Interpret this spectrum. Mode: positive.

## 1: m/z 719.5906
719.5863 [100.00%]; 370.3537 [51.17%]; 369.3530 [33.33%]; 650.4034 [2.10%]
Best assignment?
Ranked ion formulas (unconfirmed): C43H79N2O6+ 0.10. Elutes at 9.7 min.

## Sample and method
Sample origin: Homo sapiens
Method: positive mode QTOF
Clinical group: healthy control
Material: fasted plasma
Dataset: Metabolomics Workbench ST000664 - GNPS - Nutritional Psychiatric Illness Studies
